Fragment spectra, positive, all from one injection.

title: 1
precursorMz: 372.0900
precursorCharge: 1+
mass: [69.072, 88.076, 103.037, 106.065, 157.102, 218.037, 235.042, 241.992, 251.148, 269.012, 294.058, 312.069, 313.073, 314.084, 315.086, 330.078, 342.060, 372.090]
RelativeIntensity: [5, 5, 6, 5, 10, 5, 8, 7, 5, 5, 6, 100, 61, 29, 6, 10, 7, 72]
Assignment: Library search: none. Formula: undetermined. Neutral losses: C2H4O2 to 312.069. Fragments with one fitting formula: 157.102 C12H13+. Retention 5.0 min.

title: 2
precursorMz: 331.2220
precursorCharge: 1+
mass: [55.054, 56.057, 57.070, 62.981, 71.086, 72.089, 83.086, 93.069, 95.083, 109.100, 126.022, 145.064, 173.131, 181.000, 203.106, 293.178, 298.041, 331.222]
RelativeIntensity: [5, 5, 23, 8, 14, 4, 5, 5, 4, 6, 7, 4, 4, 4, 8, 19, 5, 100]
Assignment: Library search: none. Formula: undetermined. Fragments with one fitting formula: 109.100 C8H13+, 83.086 C6H11+, 71.086 C5H11+, 57.070 C4H9+, 55.054 C4H7+. Retention 6.2 min.

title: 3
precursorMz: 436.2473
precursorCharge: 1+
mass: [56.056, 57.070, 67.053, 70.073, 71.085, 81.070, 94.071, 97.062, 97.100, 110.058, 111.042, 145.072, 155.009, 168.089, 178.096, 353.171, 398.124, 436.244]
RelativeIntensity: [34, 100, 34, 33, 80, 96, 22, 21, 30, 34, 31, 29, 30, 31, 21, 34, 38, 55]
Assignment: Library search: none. Formula: undetermined. Fragments with one fitting formula: 81.070 C6H9+, 71.085 C5H11+, 57.070 C4H9+. Retention 5.9 min.

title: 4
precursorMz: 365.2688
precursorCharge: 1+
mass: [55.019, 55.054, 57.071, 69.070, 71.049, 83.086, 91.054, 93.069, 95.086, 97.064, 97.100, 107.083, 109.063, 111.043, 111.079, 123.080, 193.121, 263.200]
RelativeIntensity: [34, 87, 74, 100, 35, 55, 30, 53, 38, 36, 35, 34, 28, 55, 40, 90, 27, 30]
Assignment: Likely formula C22H36O4 ([M+H]+, ion C22H37O4+). Retention 6.0 min.
Fragment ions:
  m/z 55.019 C3H3O+
  m/z 55.054 C4H7+
  m/z 57.071 C4H9+
  m/z 69.070 C5H9+
  m/z 71.049 C4H7O+
  m/z 83.086 C6H11+
  m/z 91.054 C7H7+
  m/z 93.069 C7H9+
  m/z 95.086 C7H11+
  m/z 97.064 C6H9O+
  m/z 97.100 C7H13+
  m/z 111.043 C6H7O2+
  m/z 123.080 C8H11O+
  m/z 263.200 C17H27O2+

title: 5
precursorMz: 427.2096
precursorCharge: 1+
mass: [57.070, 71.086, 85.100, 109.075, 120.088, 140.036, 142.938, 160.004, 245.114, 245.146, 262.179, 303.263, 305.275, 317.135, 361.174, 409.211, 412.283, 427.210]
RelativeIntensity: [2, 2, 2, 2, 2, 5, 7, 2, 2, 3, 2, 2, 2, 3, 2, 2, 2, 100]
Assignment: Ion formula probably C23H32NaO6+. This scan alone may not settle the call. Retention 5.8 min.

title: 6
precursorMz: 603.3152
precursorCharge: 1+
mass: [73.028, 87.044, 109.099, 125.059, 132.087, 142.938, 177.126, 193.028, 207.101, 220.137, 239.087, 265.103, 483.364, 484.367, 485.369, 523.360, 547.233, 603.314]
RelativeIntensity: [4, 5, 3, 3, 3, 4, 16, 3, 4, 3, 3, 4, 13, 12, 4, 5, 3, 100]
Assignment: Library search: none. Formula: undetermined. Neutral losses: SO3 to 523.360. Fragments with one fitting formula: 87.044 C4H7O2+, 73.028 C3H5O2+. Retention 6.5 min.

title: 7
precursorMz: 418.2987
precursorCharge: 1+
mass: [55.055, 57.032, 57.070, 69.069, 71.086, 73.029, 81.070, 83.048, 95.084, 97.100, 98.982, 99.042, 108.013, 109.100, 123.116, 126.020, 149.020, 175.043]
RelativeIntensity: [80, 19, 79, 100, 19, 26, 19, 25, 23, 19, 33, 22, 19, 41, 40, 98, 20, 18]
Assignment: Tentatively the lipid FA 20:1 amide of taurine (C22H43NO4S, [M+H]+). Retention 5.6 min.
Fragment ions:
  m/z 55.055 C4H7+
  m/z 57.070 C4H9+
  m/z 69.069 C5H9+
  m/z 71.086 C5H11+
  m/z 73.029 C3H5O2+
  m/z 81.070 C6H9+
  m/z 83.048 C5H7O+
  m/z 97.100 C7H13+
  m/z 123.116 C9H15+

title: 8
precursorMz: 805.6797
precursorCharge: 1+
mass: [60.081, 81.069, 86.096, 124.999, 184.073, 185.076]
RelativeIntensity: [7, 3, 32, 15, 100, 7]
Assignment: Ion formula probably C45H94N2O7P+. Retention 6.0 min.
Fragment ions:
  m/z 60.081 C3H10N+
  m/z 86.096 C5H12N+
  m/z 124.999 C2H6O4P+
  m/z 184.073 C5H15NO4P+

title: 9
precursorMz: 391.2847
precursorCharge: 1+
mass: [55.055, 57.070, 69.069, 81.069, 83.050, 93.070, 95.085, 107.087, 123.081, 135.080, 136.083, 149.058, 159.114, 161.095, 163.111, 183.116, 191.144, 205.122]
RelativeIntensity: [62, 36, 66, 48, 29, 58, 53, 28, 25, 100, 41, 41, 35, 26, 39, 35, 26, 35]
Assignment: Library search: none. Formula: undetermined. Fragments with one fitting formula: 123.081 C8H11O+, 95.085 C7H11+, 93.070 C7H9+, 69.069 C5H9+, 57.070 C4H9+, 55.055 C4H7+. Retention 6.6 min.

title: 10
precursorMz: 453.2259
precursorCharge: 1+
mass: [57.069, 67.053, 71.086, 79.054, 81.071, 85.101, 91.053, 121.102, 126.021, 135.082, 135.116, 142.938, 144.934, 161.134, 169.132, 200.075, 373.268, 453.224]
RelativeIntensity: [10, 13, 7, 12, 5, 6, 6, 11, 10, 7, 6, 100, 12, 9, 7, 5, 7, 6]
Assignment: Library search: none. Formula: undetermined. Fragments with one fitting formula: 135.116 C10H15+, 121.102 C9H13+, 91.053 C7H7+, 85.101 C6H13+, 81.071 C6H9+, 79.054 C6H7+, 71.086 C5H11+, 67.053 C5H7+, 57.069 C4H9+. Retention 6.2 min.

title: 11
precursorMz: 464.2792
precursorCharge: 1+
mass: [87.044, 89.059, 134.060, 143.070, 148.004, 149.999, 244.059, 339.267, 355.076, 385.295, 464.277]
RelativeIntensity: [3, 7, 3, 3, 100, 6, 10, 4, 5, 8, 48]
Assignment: Ion formula probably C24H43NNaO4S+. This scan alone may not settle the call. Retention 5.5 min.
Fragment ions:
  m/z 149.999 C5H5NNaOS+
  m/z 339.267 C22H36NaO+
  m/z 464.277 precursor

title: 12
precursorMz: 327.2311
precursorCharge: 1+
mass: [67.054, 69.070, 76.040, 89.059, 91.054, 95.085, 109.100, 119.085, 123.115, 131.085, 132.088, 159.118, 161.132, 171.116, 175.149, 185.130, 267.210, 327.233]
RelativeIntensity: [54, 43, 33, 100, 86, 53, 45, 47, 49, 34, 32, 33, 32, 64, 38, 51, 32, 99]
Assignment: Ion formula probably C22H31O2+. Retention 6.2 min.
Fragment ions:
  m/z 67.054 C5H7+
  m/z 69.070 C5H9+
  m/z 91.054 C7H7+
  m/z 95.085 C7H11+
  m/z 119.085 C9H11+
  m/z 131.085 C10H11+
  m/z 161.132 C12H17+
  m/z 171.116 C13H15+
  m/z 175.149 C13H19+
  m/z 267.210 C20H27+ (C2H4O2 lost)
  m/z 327.233 precursor

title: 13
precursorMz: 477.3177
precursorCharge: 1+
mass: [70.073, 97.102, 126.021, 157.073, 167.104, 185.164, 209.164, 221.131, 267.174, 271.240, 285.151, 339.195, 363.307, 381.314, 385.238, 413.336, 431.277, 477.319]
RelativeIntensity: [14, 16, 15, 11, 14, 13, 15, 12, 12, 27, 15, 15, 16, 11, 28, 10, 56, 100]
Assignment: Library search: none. Formula: undetermined. Neutral losses: C2H6O to 431.277. Fragments with one fitting formula: 97.102 C7H13+. Retention 5.4 min.

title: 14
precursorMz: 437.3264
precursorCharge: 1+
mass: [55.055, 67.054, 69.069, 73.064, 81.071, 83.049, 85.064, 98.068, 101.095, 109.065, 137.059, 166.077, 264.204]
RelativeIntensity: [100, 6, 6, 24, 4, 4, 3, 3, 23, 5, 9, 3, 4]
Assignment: Ion formula probably C26H45O5+. Retention 6.9 min.
Fragment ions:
  m/z 55.055 C4H7+
  m/z 67.054 C5H7+
  m/z 69.069 C5H9+
  m/z 73.064 C4H9O+
  m/z 83.049 C5H7O+
  m/z 101.095 C6H13O+
  m/z 109.065 C7H9O+
  m/z 137.059 C8H9O2+

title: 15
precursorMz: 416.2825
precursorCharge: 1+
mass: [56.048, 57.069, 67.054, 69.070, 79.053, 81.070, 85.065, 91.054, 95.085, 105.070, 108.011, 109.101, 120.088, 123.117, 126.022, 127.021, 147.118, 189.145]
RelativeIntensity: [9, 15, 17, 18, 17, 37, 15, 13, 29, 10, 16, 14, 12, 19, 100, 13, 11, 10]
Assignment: Tentatively the lipid FA 20:2 amide of taurine (C22H41NO4S, [M+H]+). Retention 5.0 min.
Fragment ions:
  m/z 57.069 C4H9+
  m/z 67.054 C5H7+
  m/z 69.070 C5H9+
  m/z 79.053 C6H7+
  m/z 81.070 C6H9+
  m/z 85.065 C5H9O+
  m/z 91.054 C7H7+
  m/z 95.085 C7H11+
  m/z 105.070 C8H9+
  m/z 108.011 C2H6NO2S+
  m/z 109.101 C8H13+
  m/z 123.117 C9H15+
  m/z 126.022 C2H8NO3S+
  m/z 127.021 C6H7OS+
  m/z 147.118 C11H15+

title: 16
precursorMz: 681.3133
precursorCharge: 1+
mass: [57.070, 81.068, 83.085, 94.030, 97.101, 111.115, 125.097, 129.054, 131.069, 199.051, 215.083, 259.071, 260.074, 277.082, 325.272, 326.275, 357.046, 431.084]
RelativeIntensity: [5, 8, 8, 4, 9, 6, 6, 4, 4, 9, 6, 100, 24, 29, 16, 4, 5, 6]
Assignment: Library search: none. Formula: undetermined. Fragments with one fitting formula: 97.101 C7H13+, 83.085 C6H11+, 57.070 C4H9+. Retention 4.6 min.

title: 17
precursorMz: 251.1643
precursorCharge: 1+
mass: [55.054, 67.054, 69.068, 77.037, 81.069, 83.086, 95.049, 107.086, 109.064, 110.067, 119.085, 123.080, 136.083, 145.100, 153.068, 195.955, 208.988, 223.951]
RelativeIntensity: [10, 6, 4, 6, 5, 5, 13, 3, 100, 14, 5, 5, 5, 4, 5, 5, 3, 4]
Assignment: Likely formula C15H22O3 ([M+H]+, ion C15H23O3+). Retention 5.8 min.
Fragment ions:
  m/z 55.054 C4H7+
  m/z 67.054 C5H7+
  m/z 83.086 C6H11+
  m/z 95.049 C6H7O+
  m/z 109.064 C7H9O+
  m/z 119.085 C9H11+
  m/z 123.080 C8H11O+

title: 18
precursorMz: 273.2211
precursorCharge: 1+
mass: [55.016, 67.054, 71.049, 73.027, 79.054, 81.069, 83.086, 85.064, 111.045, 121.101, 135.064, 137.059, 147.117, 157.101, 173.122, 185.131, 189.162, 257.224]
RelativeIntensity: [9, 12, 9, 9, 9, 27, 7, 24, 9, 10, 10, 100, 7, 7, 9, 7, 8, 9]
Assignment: Ion formula probably C19H29O+. Much of the strong signal is not assigned to this ion. Retention 4.6 min.

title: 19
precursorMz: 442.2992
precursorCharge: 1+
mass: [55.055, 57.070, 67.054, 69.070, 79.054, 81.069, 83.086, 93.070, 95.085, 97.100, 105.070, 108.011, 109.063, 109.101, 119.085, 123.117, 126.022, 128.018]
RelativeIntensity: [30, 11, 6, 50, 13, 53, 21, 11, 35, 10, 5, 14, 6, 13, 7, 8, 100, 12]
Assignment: Tentatively the lipid FA 22:3 amide of taurine (C24H43NO4S, [M+H]+). Retention 5.5 min.
Fragment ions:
  m/z 55.055 C4H7+
  m/z 57.070 C4H9+
  m/z 67.054 C5H7+
  m/z 69.070 C5H9+
  m/z 79.054 C6H7+
  m/z 81.069 C6H9+
  m/z 83.086 C6H11+
  m/z 93.070 C7H9+
  m/z 95.085 C7H11+
  m/z 97.100 C7H13+
  m/z 105.070 C8H9+
  m/z 108.011 C2H6NO2S+
  m/z 109.101 C8H13+
  m/z 119.085 C9H11+
  m/z 123.117 C9H15+
  m/z 126.022 C2H8NO3S+

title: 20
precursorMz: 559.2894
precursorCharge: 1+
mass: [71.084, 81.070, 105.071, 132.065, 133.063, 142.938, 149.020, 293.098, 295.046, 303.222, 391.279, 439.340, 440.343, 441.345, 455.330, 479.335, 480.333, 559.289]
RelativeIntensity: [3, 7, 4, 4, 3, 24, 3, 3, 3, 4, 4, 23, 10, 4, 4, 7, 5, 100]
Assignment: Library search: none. Formula: undetermined. Fragments with one fitting formula: 132.065 C5H10NO3+, 105.071 C8H9+, 81.070 C6H9+. Retention 6.4 min.

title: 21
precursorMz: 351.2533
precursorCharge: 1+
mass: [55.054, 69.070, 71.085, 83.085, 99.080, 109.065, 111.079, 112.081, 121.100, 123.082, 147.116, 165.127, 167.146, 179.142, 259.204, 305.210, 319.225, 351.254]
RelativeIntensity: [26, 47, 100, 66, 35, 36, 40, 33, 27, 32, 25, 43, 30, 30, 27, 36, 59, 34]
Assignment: Ion formula probably C21H35O4+. Retention 6.1 min.
Fragment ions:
  m/z 55.054 C4H7+
  m/z 69.070 C5H9+
  m/z 71.085 C5H11+
  m/z 83.085 C6H11+
  m/z 99.080 C6H11O+
  m/z 109.065 C7H9O+
  m/z 147.116 C11H15+
  m/z 165.127 C11H17O+
  m/z 179.142 C12H19O+
  m/z 259.204 C18H27O+ (C3H8O3 lost)
  m/z 305.210 C19H29O3+ (C2H6O lost)
  m/z 319.225 C20H31O3+ (CH4O lost)
  m/z 351.254 precursor

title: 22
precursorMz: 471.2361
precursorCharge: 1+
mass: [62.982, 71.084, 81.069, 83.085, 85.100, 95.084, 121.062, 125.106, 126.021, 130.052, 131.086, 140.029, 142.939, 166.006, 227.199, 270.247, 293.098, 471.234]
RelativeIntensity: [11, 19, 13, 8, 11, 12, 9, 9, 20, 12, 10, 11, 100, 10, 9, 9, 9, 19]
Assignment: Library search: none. Formula: undetermined. Fragments with one fitting formula: 131.086 C10H11+, 83.085 C6H11+, 81.069 C6H9+. Retention 6.1 min.

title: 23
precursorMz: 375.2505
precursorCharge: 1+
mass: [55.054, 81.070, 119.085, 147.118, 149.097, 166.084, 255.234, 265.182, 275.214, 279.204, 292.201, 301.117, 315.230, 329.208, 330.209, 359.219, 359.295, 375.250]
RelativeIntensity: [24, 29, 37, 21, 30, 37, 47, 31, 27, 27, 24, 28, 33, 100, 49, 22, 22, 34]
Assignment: Ion formula probably C21H36NaO4+. Retention 5.9 min.

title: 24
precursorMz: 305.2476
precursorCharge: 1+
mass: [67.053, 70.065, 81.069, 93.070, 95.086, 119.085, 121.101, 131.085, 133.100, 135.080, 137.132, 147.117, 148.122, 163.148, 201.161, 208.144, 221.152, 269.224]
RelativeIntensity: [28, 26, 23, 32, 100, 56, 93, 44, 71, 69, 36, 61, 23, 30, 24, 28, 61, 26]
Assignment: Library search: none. Formula: undetermined. Fragments with one fitting formula: 163.148 C12H19+, 147.117 C11H15+, 137.132 C10H17+, 131.085 C10H11+, 121.101 C9H13+, 119.085 C9H11+, 95.086 C7H11+, 93.070 C7H9+, 81.069 C6H9+, 70.065 C4H8N+, 67.053 C5H7+. Retention 6.6 min.

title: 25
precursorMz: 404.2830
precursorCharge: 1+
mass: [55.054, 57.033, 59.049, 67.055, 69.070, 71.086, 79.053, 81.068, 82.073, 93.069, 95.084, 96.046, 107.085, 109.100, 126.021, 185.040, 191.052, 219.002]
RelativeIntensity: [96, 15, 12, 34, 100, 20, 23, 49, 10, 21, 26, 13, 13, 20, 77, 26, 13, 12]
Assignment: Probably FA 19:1 amide of taurine, C21H41NO4S, as [M+H]+. Retention 5.5 min.
Fragment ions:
  m/z 55.054 C4H7+
  m/z 57.033 C3H5O+
  m/z 59.049 C3H7O+
  m/z 67.055 C5H7+
  m/z 69.070 C5H9+
  m/z 71.086 C5H11+
  m/z 79.053 C6H7+
  m/z 93.069 C7H9+
  m/z 107.085 C8H11+
  m/z 126.021 C2H8NO3S+
  m/z 191.052 C11H11OS+

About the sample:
Organism: Tunicata
Acquired on: 6545 Q-TOF LC/MS
Preparation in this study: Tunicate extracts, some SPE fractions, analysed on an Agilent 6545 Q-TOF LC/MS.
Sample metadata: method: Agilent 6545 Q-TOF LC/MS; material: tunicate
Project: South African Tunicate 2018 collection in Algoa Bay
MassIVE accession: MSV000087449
